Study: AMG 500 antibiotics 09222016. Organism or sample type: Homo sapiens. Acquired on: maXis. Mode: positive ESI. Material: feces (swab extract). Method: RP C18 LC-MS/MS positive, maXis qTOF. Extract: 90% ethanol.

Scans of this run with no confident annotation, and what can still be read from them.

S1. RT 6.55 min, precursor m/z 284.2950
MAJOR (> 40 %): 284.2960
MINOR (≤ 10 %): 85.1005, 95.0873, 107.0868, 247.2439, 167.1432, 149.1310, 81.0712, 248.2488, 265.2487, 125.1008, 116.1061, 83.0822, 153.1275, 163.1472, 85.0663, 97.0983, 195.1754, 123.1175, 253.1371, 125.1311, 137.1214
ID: Ion formula probably C18H38NO+.

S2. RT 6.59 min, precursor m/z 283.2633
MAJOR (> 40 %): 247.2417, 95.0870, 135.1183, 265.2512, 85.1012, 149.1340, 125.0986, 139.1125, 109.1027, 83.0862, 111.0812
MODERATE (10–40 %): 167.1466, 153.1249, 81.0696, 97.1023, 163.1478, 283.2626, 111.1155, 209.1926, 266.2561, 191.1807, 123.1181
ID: The ion is C18H35O2+. This scan alone may not settle the call.

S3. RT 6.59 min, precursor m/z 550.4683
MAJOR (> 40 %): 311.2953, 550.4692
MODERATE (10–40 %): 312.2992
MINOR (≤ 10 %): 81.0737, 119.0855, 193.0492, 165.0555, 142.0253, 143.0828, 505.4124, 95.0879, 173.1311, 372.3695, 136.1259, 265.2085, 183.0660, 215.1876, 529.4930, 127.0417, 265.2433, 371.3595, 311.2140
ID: The ion is C30H64NO7+. This scan alone may not settle the call. Much of the strong signal is not assigned to this ion.

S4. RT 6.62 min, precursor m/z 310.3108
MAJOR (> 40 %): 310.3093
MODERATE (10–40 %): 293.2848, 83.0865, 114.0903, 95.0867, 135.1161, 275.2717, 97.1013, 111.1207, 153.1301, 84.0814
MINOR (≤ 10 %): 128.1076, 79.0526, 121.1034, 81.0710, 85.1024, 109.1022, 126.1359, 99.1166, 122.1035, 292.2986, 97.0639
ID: Mass differences fit NH3 to 293.2848. Low-mass fragments fit 97.1013 C7H13+, 95.0867 C7H11+, 83.0865 C6H11+.

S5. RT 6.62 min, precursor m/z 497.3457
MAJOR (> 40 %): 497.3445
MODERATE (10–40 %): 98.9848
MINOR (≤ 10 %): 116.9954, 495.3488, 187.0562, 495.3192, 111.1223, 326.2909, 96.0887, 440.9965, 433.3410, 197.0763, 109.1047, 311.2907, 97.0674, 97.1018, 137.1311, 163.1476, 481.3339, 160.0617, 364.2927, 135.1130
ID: Ion formula probably C26H50NaO7+. This ion alone may not settle the call.

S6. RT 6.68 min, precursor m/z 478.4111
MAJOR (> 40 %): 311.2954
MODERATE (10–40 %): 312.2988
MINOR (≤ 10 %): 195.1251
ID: The ion is C26H56NO6+. Much of the strong signal is not assigned to this ion.

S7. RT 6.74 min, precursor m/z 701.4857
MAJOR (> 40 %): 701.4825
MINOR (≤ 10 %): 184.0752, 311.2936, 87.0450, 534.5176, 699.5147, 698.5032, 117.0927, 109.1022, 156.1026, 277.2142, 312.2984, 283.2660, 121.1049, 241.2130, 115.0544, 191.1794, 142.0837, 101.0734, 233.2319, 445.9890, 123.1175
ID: Low-mass fragments fit 115.0544 C9H7+, 109.1022 C8H13+, 87.0450 C4H7O2+.

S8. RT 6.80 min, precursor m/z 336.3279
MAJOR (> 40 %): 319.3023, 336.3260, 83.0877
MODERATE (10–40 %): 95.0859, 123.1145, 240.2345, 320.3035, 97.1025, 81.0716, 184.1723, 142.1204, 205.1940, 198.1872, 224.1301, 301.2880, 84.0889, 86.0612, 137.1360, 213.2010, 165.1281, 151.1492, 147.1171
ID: Main product ions: 319.3023 C22H39O+, 240.2345 C15H30NO+, 95.0859 C7H11+. A weak lead: FA 22:2 amide, C22H41NO, [M+H]+.

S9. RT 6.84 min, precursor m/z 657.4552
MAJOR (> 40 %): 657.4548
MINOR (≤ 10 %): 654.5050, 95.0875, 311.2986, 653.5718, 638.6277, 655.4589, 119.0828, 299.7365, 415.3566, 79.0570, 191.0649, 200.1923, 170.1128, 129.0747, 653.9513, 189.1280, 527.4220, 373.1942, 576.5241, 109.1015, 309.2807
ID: Ion formula probably C34H66NaO10+. This scan alone may not settle the call.

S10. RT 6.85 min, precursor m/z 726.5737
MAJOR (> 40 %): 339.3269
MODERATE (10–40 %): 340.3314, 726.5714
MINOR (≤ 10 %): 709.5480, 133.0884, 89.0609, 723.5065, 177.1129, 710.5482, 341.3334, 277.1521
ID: Ion C38H80NO11+, likely [M+NH4]+ of C38H76O11; structure open.
Candidates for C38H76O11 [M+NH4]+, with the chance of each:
  CCCCCCCCC=CCCCCCCCCOCCOCCOCCOCCOCCOCCOCCOCCOCCOCCO (0.23)
  CCCCCCCCCCCCCCCCCCCC(=O)OCCOCCOCCOCCOCCOCCOCCOCCOCCO (in silico) (0.11)
  none of these (0.66)

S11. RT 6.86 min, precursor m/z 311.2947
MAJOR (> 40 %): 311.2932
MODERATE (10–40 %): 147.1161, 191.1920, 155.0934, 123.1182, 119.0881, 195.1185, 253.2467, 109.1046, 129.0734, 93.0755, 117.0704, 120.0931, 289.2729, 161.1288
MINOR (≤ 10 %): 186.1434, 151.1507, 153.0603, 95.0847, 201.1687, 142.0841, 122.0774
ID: Low-mass fragments fit 123.1182 C9H15+.

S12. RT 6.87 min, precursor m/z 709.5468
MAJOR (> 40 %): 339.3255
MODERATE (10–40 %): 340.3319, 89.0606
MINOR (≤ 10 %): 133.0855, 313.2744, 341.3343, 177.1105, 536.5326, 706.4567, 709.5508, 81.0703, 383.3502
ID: Ion formula probably C38H77O11+. This ion alone may not settle the call.

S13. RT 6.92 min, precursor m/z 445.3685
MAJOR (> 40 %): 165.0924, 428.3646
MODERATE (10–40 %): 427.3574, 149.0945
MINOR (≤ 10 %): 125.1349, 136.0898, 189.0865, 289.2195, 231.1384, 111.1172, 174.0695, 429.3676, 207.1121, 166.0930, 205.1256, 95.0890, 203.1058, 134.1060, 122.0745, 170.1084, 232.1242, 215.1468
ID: Ion C29H49O3+, likely [M+H]+ of C29H48O3; structure open. Class: Prenol lipids.

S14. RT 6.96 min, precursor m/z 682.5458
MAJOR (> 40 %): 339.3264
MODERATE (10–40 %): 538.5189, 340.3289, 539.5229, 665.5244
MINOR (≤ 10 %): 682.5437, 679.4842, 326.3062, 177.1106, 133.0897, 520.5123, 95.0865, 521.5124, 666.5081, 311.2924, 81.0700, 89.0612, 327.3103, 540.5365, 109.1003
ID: Fragment formulas: 538.5189 C34H68NO3+, 339.3264 C22H43O2+. Ion formula probably C36H76NO10+.

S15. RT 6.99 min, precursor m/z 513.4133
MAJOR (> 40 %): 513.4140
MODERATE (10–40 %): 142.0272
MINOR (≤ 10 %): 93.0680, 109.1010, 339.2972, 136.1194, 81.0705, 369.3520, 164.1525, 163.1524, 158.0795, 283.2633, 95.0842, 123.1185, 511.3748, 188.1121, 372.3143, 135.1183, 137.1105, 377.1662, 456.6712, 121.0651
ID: Ion formula probably C28H58NaO6+. This ion alone may not settle the call.

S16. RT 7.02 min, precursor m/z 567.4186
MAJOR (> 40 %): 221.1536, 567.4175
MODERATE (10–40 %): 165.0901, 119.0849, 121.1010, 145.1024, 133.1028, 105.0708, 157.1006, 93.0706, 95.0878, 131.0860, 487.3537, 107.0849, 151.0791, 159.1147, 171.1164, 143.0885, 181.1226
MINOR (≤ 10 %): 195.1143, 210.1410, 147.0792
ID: Low-mass fragments fit 145.1024 C11H13+, 121.1010 C9H13+, 105.0708 C8H9+.

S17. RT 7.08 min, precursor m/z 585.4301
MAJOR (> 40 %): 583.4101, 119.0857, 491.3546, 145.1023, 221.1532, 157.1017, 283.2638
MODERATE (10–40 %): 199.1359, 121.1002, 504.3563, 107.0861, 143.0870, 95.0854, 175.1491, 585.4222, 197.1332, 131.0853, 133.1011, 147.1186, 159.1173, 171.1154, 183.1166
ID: Peaks explained: 491.3546 C33H47O3+, 283.2638 C18H35O2+, 157.1017 C12H13+, 145.1023 C11H13+, 119.0857 C9H11+, 107.0861 C8H11+. Ion C40H57O3+, likely [M+H]+ of C40H56O3; structure open. Class: Prenol lipids.

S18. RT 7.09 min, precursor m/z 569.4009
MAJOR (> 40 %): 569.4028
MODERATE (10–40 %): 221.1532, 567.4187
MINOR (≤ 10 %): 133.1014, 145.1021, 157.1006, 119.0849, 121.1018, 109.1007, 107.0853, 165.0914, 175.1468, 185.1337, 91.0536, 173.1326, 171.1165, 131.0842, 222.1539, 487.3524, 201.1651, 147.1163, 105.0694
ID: Low-mass fragments fit 145.1021 C11H13+, 133.1014 C10H13+, 121.1018 C9H13+.

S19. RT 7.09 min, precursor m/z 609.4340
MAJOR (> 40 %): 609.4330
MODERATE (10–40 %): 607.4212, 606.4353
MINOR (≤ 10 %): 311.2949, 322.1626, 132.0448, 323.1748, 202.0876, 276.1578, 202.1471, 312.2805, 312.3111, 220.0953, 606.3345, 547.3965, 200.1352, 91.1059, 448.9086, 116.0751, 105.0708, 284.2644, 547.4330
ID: Low-mass fragments fit 105.0708 C8H9+.

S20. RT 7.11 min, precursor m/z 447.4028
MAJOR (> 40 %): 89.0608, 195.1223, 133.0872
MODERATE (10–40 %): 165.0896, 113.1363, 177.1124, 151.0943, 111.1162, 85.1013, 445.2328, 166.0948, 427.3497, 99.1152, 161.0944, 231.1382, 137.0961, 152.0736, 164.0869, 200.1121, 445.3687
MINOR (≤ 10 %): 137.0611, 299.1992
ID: Ion formula probably C26H55O5+. This scan alone may not settle the call.

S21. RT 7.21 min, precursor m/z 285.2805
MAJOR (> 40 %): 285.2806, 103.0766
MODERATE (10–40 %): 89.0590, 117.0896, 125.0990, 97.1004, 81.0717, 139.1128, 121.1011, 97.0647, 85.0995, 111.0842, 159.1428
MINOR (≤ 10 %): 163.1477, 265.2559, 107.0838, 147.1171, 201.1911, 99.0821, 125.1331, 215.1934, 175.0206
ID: Assigned ions: 139.1128 C9H15O+, 121.1011 C9H13+, 103.0766 C5H11O2+, 97.0647 C6H9O+. [M+H]+ of C18H36O2; a weak lead is Methyl heptadecanoate, CCCCCCCCCCCCCCCCC(=O)OC or something close to it.

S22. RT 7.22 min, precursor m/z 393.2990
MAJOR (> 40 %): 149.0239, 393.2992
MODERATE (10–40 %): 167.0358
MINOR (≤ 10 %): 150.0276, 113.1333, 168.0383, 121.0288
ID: Ion C22H42NaO4+, likely [M+Na]+ of C22H42O4; structure open.
